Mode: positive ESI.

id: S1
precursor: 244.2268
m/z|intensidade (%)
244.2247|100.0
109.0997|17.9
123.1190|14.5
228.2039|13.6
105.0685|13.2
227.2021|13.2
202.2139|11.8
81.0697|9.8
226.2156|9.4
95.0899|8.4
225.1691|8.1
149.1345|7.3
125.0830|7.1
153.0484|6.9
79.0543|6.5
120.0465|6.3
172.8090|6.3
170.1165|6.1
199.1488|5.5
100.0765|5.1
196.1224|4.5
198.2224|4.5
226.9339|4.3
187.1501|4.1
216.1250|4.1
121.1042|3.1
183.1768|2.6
Losses from the precursor: H2O to 226.2156, CH2O2 to 198.2224. Eluted at 4.1 min.

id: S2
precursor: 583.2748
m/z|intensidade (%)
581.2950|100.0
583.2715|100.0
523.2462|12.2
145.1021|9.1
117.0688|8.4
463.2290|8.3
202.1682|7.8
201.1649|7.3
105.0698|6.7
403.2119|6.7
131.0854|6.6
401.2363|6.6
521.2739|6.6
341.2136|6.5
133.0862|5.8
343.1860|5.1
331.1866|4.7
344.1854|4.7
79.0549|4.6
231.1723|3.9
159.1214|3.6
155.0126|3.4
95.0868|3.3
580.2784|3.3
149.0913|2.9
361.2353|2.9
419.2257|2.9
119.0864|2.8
Small ions: 133.0862 C6H13O3+, 131.0854 C10H11+, 105.0698 C8H9+. Eluted at 4.1 min.

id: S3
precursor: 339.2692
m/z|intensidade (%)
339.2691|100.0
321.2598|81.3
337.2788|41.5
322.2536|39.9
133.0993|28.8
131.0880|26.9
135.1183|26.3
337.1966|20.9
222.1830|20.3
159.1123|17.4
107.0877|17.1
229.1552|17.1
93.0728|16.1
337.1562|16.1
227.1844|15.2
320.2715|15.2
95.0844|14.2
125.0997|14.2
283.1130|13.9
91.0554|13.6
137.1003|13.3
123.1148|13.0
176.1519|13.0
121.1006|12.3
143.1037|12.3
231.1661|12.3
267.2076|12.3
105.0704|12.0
Losses from the precursor: H2O to 321.2598. Small ions: 105.0704 C8H9+. Eluted at 4.1 min.

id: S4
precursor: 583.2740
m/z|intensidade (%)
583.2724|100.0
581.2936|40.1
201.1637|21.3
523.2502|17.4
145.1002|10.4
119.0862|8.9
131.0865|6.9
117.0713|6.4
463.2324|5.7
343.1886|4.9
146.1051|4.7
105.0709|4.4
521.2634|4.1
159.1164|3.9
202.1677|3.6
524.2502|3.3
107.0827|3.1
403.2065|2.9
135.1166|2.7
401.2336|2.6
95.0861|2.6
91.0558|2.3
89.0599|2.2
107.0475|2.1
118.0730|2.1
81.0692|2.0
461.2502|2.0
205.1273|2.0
Small ions: 135.1166 C10H15+, 95.0861 C7H11+, 89.0599 C4H9O2+. Eluted at 4.1 min.

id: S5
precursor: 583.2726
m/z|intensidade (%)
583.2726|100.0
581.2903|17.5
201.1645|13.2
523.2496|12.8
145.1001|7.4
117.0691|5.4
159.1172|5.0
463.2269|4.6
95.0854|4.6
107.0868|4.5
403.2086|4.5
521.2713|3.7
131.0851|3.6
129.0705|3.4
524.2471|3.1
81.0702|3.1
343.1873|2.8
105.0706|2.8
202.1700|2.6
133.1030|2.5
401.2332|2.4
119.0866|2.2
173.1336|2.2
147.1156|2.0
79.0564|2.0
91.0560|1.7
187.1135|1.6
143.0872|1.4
Losses from the precursor: C6H12O6 to 403.2086. Small ions: 159.1172 C12H15+, 131.0851 C10H11+, 129.0705 C10H9+, 95.0854 C7H11+, 81.0702 C6H9+. Eluted at 4.1 min.

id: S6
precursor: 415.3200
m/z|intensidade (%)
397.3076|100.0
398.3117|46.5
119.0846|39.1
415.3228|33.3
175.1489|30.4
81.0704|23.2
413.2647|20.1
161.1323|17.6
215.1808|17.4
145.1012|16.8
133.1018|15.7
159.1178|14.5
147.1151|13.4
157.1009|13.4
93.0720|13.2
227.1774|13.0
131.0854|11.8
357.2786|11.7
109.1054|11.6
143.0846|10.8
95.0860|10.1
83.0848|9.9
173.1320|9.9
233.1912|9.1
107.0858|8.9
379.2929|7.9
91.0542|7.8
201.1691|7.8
Composition C27H43O3+; not identified further. Eluted at 4.2 min.

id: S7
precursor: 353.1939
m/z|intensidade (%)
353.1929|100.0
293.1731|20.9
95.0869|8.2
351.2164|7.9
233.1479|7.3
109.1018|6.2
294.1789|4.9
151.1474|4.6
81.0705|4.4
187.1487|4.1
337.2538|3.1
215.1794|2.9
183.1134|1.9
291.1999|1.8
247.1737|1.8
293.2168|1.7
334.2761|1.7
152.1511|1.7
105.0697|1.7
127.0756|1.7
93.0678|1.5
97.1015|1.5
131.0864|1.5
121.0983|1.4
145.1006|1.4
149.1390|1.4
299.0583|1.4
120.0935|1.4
Best ion formula, uncertain: C17H30NaO6+. This scan alone may not settle the call. Eluted at 4.2 min.
Annotated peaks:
  353.1929 C17H30NaO6+ (precursor)
  293.1731 C15H26NaO4+ loss of C2H4O2
  215.1794 C16H23+
  187.1487 C14H19+
  151.1474 C11H19+
  145.1006 C11H13+
  131.0864 C10H11+
  127.0756 C7H11O2+
  109.1018 C8H13+
  105.0697 C8H9+
  97.1015 C7H13+
  81.0705 C6H9+

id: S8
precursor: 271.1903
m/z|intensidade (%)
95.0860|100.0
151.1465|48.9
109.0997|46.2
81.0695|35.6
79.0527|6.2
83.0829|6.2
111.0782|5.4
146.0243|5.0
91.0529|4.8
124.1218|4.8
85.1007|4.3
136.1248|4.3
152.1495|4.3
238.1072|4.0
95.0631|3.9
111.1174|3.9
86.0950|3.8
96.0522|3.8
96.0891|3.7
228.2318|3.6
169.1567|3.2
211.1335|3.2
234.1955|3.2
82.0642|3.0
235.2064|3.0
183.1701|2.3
Composition C15H27O4+; not identified further. This scan alone may not settle the call. Eluted at 4.2 min.
Annotated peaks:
  95.0860 C7H11+
  85.1007 C6H13+
  81.0695 C6H9+

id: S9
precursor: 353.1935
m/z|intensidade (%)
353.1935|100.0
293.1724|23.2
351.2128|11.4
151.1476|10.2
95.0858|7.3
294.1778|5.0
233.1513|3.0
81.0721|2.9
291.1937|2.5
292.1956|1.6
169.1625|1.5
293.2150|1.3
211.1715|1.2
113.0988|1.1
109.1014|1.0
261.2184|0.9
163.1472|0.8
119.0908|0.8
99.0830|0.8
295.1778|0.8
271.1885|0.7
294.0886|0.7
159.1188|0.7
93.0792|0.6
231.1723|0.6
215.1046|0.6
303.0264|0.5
Best ion formula, uncertain: C17H30NaO6+. This scan alone may not settle the call. Eluted at 4.2 min.
Annotated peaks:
  353.1935 C17H30NaO6+ (precursor)
  293.1724 C15H26NaO4+ loss of C2H4O2
  291.1937 C16H28NaO3+ loss of CH2O3
  233.1513 C13H22NaO2+
  151.1476 C11H19+
  109.1014 C8H13+
  95.0858 C7H11+

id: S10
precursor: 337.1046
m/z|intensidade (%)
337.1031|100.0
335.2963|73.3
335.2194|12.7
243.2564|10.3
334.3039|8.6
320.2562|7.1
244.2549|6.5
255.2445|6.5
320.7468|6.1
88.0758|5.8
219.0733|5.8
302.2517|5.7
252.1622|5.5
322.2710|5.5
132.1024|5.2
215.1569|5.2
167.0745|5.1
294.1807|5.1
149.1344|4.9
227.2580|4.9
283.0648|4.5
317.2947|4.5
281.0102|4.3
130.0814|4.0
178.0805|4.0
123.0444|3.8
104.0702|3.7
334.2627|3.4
Composition C18H18NaO5+; not identified further. This ion alone may not settle the call. Eluted at 4.2 min.

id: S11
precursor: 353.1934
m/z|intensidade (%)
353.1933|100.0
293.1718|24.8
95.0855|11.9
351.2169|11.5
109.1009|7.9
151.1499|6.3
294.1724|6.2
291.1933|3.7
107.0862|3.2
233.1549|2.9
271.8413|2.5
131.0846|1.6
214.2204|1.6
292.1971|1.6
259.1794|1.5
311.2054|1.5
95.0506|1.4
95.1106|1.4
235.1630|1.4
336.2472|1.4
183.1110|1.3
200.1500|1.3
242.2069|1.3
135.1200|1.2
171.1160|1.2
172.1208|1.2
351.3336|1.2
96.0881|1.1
Best ion formula, uncertain: C17H30NaO6+. This scan alone may not settle the call. Eluted at 4.2 min.
Annotated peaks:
  353.1933 C17H30NaO6+ (precursor)
  293.1718 C15H26NaO4+ loss of C2H4O2
  291.1933 C16H28NaO3+ loss of CH2O3
  171.1160 C13H15+
  109.1009 C8H13+
  107.0862 C8H11+
  95.0855 C7H11+

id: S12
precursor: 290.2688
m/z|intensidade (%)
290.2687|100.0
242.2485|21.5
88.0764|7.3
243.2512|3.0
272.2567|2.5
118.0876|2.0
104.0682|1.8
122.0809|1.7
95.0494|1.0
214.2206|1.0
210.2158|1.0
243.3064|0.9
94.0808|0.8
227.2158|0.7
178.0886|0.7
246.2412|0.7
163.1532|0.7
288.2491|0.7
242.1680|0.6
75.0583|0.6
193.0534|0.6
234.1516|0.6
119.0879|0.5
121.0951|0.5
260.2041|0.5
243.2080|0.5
Composition C16H36NO3+; not identified further. This scan alone may not settle the call. Eluted at 4.2 min.
Ranked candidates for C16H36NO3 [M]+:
  dodecyl-hydroxy-bis(2-hydroxyethyl)azanium, CCCCCCCCCCCC[N+](O)(CCO)CCO: 30%
  other: 70%
Annotated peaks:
  290.2687 C16H36NO3+ (precursor)
  242.2485 C15H32NO+ loss of CH4O2
  122.0809 C4H12NO3+
  95.0494 C6H7O+
  88.0764 C4H10NO+

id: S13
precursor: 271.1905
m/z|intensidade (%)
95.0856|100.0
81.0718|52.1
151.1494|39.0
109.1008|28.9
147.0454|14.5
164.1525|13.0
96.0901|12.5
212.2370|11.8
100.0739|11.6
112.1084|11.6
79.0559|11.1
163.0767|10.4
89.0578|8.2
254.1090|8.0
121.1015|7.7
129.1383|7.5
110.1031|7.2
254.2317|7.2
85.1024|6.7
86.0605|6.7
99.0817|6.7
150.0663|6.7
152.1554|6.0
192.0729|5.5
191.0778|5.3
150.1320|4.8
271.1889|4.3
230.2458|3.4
Composition C15H27O4+; not identified further. Eluted at 4.2 min.

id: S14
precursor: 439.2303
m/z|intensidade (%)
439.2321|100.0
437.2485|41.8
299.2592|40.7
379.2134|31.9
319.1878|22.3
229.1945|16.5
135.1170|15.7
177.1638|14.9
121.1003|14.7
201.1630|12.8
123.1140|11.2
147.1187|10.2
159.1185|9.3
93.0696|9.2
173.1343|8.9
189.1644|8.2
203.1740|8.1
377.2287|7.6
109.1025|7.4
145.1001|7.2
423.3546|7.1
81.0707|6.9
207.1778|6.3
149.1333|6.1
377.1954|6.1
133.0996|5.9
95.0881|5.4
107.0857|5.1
Best ion formula, uncertain: C21H36NaO8+. Eluted at 4.2 min.
Annotated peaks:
  439.2321 C21H36NaO8+ (precursor)
  319.1878 C17H28NaO4+
  299.2592 C18H35O3+
  229.1945 C17H25+
  201.1630 C15H21+
  189.1644 C14H21+
  177.1638 C13H21+
  149.1333 C11H17+
  135.1170 C10H15+
  121.1003 C9H13+
  107.0857 C8H11+
  93.0696 C7H9+
  81.0707 C6H9+

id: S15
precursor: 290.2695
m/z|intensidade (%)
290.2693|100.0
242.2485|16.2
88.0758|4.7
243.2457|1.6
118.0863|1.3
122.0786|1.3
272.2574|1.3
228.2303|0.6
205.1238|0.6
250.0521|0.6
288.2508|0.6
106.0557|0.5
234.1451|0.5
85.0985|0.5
Ion C16H36NO3+, likely [M+H]+ of C16H35NO3; structure open. Class: Organonitrogen compounds. Eluted at 4.2 min.
Ranked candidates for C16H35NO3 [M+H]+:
  N,N-bis(2-hydroxyethyl)dodecan-1-amine oxide, CCCCCCCCCCCC[N+]([O-])(CCO)CCO: 46%
  other: 54%
Annotated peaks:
  290.2693 C16H36NO3+ (precursor)
  242.2485 C15H32NO+ loss of CH4O2
  118.0863 C5H12NO2+
  88.0758 C4H10NO+

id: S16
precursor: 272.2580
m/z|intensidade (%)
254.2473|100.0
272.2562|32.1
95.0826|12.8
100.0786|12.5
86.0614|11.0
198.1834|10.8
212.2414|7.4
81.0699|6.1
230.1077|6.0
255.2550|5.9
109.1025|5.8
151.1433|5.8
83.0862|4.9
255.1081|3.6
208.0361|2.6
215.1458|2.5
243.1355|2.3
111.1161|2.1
Best ion formula, uncertain: C16H34NO2+. This scan alone may not settle the call. Eluted at 4.3 min.
Annotated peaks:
  272.2562 C16H34NO2+ (precursor)
  254.2473 C16H32NO+ loss of H2O
  83.0862 C6H11+
  81.0699 C6H9+

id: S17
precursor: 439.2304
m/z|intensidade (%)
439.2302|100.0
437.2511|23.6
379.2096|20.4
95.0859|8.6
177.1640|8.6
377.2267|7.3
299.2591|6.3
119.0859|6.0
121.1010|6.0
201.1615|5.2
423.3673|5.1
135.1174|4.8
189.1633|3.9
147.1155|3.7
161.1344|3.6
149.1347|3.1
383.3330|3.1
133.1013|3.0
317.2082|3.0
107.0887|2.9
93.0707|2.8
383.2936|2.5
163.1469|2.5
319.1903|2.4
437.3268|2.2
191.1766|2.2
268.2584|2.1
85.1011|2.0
Best ion formula, uncertain: C21H36NaO8+. Eluted at 4.3 min.
Annotated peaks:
  439.2302 C21H36NaO8+ (precursor)
  379.2096 C19H32NaO6+ loss of C2H4O2
  319.1903 C19H27O4+
  317.2082 C18H30NaO3+
  299.2591 C18H35O3+
  189.1633 C14H21+
  177.1640 C13H21+
  135.1174 C10H15+
  133.1013 C10H13+
  121.1010 C9H13+
  119.0859 C9H11+
  95.0859 C7H11+
  93.0707 C7H9+
  85.1011 C6H13+

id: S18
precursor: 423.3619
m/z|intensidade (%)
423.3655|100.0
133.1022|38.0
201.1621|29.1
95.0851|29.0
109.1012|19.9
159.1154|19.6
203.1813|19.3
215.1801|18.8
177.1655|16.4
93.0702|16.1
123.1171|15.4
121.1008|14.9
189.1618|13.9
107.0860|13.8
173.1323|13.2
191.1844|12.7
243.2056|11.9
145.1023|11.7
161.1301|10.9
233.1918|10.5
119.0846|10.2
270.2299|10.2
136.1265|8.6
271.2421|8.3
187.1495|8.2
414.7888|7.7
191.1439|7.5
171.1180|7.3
Small ions: 173.1323 C13H17+, 123.1171 C9H15+, 121.1008 C9H13+, 109.1012 C8H13+, 107.0860 C8H11+, 93.0702 C7H9+. Eluted at 4.3 min.

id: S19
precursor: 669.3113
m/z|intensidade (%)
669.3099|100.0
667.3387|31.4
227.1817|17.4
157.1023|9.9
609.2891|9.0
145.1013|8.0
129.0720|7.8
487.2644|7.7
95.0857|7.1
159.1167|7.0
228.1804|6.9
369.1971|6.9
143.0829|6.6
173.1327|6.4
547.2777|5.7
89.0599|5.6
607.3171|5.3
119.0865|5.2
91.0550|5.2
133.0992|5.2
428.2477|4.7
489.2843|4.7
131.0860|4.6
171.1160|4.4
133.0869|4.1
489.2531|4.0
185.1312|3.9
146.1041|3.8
Best ion formula, uncertain: C31H50NaO14+. This scan alone may not settle the call. Eluted at 4.3 min.

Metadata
Source: Homo sapiens
Mass spectrometer: maXis
This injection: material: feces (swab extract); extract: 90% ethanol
Data set: AMG 500 09202016
